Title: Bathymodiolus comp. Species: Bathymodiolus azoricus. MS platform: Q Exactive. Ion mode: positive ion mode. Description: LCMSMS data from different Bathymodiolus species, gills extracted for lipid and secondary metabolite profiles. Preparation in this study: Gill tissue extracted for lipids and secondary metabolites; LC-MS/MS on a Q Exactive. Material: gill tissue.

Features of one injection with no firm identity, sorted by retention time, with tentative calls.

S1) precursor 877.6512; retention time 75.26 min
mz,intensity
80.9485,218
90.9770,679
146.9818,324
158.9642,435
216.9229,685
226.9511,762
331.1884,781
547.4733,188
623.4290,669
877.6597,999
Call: No annotation.

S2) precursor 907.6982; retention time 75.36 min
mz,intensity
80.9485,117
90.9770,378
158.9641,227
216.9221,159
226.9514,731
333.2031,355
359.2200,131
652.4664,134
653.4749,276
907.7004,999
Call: Ion formula probably C55H96NaO8+.

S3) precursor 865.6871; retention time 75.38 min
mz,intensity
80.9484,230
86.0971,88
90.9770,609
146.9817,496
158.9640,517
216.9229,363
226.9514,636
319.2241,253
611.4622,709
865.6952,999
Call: Fragments with one fitting formula: 86.0971 C5H12N+.

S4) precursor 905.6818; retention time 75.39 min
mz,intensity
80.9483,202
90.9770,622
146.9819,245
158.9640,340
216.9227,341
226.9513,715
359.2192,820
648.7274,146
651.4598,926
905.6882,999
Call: No confident match or formula.

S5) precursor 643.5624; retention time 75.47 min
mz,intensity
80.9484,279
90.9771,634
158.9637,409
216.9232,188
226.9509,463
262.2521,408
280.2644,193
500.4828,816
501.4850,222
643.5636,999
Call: No annotation.

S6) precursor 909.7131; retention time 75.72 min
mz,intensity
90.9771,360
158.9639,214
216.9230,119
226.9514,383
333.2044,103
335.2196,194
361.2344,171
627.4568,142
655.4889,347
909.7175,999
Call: No confident match or formula.

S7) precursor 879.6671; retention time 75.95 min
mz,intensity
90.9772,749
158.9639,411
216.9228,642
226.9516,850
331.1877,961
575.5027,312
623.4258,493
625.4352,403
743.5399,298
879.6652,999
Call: Unknown.

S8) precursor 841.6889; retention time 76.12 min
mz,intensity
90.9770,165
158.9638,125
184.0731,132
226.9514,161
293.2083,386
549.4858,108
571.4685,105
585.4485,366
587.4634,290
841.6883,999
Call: Unassigned.

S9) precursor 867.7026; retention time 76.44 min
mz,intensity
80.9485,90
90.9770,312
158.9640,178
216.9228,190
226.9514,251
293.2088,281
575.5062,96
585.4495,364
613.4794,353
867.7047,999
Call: Ion formula probably C53H96NaO7+.

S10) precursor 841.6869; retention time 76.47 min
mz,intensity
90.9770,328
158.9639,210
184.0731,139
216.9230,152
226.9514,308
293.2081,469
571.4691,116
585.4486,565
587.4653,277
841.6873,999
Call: Ion formula probably C51H94NaO7+. This spectrum alone may not be enough to confirm it.

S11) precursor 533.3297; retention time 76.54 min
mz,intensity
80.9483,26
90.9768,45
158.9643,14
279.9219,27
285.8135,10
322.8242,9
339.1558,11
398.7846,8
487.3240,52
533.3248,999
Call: No annotation.

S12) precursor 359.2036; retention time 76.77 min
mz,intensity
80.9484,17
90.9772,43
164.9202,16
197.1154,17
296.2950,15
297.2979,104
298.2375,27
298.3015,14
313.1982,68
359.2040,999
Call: Neutral losses: CH2O2 to 313.1982.

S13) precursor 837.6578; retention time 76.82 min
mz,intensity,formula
90.9771,121,
158.9637,65,
216.9227,61,
226.9510,157,
291.1928,985,C16H28NaO3+
547.4733,57,
561.4507,63,C33H62NaO5+
583.4327,946,C35H60NaO5+
584.4361,139,
837.6605,999,C51H90NaO7+ precursor
Call: Ion formula probably C51H90NaO7+.

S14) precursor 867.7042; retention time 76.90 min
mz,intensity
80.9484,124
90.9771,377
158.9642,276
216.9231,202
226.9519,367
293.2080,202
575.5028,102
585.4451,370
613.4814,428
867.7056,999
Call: Ion formula probably C53H96NaO7+.

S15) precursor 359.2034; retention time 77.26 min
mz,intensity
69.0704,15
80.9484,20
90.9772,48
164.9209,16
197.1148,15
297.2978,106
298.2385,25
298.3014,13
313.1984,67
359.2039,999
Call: Neutral losses: CH2O2 to 313.1984. Fragments with one fitting formula: 69.0704 C5H9+.
